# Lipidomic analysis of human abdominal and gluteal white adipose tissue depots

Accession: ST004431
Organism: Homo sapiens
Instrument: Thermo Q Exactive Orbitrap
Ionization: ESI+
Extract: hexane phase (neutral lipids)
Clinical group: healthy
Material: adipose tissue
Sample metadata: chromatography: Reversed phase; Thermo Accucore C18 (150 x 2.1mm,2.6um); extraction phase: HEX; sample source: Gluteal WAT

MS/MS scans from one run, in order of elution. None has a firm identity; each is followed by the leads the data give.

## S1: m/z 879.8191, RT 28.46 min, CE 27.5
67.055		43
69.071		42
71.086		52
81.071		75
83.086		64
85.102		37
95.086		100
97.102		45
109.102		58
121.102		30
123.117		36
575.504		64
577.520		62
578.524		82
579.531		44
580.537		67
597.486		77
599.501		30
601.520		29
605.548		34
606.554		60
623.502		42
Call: By mass alone: 109.102 C8H13+, 97.102 C7H13+, 95.086 C7H11+, 85.102 C6H13+, 83.086 C6H11+, 81.071 C6H9+, 71.086 C5H11+, 69.071 C5H9+, 67.055 C5H7+. The spectrum may be mixed.

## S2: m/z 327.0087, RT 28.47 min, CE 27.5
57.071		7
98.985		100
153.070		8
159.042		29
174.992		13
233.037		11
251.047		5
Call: Tentative composition C9H19Cl3O4P+. The spectrum may be mixed.

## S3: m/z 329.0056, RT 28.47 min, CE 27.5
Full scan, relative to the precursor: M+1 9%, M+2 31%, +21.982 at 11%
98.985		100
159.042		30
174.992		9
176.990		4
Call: Tentative composition C9H19Cl3O4P+. The selected precursor is its M+2 isotope peak.
